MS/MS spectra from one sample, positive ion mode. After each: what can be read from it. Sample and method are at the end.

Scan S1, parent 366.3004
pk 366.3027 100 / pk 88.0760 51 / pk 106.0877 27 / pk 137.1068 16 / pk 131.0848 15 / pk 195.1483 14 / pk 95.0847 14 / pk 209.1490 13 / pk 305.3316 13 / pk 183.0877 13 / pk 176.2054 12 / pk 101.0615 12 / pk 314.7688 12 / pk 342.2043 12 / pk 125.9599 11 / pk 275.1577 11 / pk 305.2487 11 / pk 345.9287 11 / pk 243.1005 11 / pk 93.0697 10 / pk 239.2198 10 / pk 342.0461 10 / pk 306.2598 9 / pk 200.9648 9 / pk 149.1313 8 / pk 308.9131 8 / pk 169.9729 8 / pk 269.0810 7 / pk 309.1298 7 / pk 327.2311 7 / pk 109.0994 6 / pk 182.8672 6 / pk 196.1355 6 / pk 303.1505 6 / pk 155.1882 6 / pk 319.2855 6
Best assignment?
Probably FA 18:3 amide of diethanolamine, C22H39NO3, as [M+H]+. Retention time: 5.8 min.

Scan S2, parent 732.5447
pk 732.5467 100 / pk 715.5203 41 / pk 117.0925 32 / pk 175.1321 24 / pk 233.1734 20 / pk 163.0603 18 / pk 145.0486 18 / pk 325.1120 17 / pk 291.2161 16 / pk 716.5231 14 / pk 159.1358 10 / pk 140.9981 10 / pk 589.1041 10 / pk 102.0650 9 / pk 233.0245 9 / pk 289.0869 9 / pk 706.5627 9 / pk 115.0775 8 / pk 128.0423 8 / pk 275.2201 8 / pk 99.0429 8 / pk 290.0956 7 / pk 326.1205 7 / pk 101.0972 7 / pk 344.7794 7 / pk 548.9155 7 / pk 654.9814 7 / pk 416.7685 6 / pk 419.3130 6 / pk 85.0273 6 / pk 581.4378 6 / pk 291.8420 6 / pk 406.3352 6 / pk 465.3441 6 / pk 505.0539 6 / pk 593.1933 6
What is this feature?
Tentatively PPG (12), CC(O)COC(C)COC(C)COC(C)COC(C)COC(C)COC(C)COC(C)COC(C)COC(C)COC(C)COC(C)CO or a related isomer (C36H74O13, [M+NH4]+). Retention time: 5.8 min.

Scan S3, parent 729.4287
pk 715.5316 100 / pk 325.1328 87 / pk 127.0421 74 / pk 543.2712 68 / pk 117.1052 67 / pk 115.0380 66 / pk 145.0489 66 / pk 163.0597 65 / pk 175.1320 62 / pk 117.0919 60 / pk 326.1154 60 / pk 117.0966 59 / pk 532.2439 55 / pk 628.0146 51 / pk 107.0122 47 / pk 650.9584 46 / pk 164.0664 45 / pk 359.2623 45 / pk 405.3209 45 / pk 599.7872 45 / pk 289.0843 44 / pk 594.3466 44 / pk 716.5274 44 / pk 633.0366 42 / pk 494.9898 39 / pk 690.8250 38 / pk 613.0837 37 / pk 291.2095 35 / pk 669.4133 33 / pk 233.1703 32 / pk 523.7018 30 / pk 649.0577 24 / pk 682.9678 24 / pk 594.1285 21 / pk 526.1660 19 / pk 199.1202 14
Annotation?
Mass differences fit C12H20O10 to 405.3209. By mass alone: 117.0919 C6H13O2+. No confident formula. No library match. Retention time: 5.8 min.

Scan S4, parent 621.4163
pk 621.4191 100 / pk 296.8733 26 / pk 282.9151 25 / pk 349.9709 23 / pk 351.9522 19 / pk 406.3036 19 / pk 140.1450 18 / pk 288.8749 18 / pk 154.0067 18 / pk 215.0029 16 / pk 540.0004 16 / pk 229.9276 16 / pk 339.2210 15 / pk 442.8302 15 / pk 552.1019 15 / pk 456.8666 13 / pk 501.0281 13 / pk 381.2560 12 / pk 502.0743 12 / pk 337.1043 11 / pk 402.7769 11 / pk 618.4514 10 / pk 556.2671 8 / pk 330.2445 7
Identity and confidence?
Tentative composition C30H62NaO11+. Another ion of the same compound would help confirm this. Some main peaks are unassigned, so the spectrum may be mixed. Retention time: 5.2 min.

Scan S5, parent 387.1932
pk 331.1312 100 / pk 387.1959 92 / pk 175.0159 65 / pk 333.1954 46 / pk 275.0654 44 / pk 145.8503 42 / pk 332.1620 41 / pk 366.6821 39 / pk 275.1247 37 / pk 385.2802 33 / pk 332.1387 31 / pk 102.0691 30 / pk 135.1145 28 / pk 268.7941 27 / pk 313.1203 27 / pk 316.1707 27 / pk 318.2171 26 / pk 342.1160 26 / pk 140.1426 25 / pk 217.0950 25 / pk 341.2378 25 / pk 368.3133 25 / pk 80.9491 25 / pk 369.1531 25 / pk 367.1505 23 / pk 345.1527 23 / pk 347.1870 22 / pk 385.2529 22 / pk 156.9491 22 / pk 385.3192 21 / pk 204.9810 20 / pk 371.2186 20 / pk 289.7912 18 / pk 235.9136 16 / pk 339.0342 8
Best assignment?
Mass differences fit C4H8 to 331.1312. By mass alone: 140.1426 C9H18N+. No confident formula. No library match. Retention time: 5.3 min.

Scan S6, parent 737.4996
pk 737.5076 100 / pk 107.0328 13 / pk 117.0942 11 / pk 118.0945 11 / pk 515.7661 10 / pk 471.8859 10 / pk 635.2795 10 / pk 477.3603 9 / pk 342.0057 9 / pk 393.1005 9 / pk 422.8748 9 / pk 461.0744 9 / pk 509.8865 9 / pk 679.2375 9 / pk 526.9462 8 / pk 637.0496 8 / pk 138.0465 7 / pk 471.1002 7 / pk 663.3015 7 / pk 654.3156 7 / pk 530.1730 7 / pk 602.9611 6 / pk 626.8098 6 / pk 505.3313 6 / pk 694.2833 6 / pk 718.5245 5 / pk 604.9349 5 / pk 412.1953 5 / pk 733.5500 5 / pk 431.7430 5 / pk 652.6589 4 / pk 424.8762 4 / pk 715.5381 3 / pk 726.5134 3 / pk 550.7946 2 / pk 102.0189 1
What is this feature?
By mass alone: 107.0328 C3H7O4+, 102.0189 C3H4NO3+. No confident formula. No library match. Retention time: 5.8 min.

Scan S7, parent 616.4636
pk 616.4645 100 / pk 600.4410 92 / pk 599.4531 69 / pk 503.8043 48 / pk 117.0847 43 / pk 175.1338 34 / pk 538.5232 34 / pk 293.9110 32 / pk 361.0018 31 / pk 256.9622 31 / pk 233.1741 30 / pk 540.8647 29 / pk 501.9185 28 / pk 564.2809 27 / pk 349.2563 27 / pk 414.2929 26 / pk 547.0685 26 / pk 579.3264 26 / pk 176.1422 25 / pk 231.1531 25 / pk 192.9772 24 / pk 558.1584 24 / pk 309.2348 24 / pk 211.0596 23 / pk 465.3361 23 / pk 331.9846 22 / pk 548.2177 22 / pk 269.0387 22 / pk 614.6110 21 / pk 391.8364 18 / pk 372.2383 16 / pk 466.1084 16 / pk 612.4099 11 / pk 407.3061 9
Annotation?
Tentative composition C30H66NO11+. Another ion of the same compound would help confirm this. Some main peaks are unassigned, so the spectrum may be mixed. Retention time: 5.2 min.

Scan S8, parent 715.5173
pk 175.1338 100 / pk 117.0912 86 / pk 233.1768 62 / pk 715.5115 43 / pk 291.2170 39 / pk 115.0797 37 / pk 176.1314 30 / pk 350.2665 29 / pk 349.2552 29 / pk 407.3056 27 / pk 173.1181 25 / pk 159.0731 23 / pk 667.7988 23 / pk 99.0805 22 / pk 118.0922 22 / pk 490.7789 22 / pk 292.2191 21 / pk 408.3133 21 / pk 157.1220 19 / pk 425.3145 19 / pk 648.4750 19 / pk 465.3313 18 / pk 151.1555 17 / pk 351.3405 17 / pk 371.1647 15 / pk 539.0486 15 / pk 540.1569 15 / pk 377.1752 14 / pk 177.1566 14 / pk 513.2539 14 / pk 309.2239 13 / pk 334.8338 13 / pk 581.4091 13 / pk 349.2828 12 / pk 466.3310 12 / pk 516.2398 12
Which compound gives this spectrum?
Tentatively PPG (12), CC(O)COC(C)COC(C)COC(C)COC(C)COC(C)COC(C)COC(C)COC(C)COC(C)COC(C)COC(C)CO (C36H74O13, [M+H]+). Retention time: 5.8 min.

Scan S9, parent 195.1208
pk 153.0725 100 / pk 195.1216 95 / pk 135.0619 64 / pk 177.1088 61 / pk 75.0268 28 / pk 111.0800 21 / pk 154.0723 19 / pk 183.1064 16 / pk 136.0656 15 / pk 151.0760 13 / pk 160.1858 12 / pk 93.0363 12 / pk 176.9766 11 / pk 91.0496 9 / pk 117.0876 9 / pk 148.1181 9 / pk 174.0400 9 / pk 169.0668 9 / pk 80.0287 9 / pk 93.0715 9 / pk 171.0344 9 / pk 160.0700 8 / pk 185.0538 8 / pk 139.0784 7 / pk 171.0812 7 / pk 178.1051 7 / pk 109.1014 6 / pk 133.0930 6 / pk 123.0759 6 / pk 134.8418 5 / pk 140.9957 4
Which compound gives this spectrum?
Mass differences fit H2O to 177.1088, C3H6 to 153.0725. By mass alone: 109.1014 C8H13+. No confident formula. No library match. Retention time: 5.3 min.

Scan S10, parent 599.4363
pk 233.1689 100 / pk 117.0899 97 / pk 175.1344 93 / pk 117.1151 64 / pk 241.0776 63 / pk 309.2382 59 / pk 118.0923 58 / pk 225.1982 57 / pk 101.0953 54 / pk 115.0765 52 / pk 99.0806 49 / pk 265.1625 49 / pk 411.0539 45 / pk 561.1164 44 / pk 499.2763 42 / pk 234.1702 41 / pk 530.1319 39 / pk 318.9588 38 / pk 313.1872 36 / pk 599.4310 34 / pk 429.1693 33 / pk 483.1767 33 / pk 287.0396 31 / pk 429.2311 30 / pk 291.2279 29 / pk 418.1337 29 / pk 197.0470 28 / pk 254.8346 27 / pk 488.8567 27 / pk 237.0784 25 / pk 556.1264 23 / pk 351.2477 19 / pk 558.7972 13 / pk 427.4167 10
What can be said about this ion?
Tentative composition C30H63O11+. Some main peaks are unassigned, so the spectrum may be mixed. Retention time: 5.2 min.

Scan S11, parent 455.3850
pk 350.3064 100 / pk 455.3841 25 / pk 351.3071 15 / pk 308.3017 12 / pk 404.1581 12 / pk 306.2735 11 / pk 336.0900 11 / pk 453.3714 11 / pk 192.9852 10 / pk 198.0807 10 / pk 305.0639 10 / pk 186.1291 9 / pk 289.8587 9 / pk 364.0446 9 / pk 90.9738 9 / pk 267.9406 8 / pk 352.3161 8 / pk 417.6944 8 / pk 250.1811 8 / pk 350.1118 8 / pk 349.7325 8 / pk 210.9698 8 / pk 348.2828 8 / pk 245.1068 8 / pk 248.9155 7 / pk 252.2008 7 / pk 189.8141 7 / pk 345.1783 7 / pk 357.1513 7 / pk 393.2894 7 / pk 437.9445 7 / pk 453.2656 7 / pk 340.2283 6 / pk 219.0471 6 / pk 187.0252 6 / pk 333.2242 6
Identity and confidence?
Ranked ion formulas (unconfirmed): C26H51N2O4+ (28% of fragment height). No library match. Retention time: 5.7 min.

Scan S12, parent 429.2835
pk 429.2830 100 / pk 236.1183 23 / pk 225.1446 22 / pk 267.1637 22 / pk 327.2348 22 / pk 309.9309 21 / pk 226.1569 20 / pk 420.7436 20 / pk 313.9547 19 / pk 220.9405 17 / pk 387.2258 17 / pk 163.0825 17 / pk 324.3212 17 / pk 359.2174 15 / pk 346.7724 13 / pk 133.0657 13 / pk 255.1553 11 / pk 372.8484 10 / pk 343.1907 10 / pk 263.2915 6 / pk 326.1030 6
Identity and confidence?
The ion is C21H42NaO7+. Another ion of the same compound would help confirm this. Retention time: 5.2 min.

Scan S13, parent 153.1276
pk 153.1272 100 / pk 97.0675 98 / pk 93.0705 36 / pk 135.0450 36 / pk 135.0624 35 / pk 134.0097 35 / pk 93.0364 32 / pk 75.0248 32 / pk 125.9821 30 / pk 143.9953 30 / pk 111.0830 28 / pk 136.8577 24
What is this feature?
The ion is C10H17O+. This scan alone may not settle the call. Some main peaks are unassigned, so the spectrum may be mixed. Retention time: 5.4 min.

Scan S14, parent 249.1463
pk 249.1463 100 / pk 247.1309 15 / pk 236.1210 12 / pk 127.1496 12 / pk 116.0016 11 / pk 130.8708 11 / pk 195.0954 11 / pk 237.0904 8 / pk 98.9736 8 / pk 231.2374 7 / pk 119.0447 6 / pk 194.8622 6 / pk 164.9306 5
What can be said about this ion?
The ion is C13H22NaO3+. Another ion of the same compound would help confirm this. Retention time: 5.4 min.

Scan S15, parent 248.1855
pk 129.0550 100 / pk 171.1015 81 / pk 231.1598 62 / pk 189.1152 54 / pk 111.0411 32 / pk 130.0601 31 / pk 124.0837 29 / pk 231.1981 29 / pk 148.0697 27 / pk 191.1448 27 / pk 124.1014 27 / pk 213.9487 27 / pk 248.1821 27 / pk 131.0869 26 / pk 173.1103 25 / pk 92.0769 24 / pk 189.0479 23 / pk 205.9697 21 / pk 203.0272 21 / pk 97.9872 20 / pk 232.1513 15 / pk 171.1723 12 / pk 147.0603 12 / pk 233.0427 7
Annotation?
The ion is C12H26NO4+. Some main peaks are unassigned, so the spectrum may be mixed. Retention time: 5.5 min.

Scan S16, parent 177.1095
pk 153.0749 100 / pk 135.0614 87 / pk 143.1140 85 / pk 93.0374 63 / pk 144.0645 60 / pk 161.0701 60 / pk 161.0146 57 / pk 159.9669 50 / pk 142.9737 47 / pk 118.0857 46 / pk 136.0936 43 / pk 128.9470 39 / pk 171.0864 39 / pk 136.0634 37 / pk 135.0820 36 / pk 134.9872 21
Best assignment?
Mass differences fit C3H6 to 135.0614. By mass alone: 118.0857 C5H12NO2+. No confident formula. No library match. Retention time: 5.3 min.

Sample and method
Organism listed for the study: Homo sapiens
MS platform: maXis
Study design: Personal beauty products brought in by volunteers were analysed by LC-MS/MS to catalogue ingredients that later appear on skin. The products were sampled before the study (T0) and when volunteers returned to their normal routine (weeks 7-9). Each run is one product from one volunteer.
This injection: material: personal beauty product; method: UPLC-Q-TOF maXis positive mode
Dataset: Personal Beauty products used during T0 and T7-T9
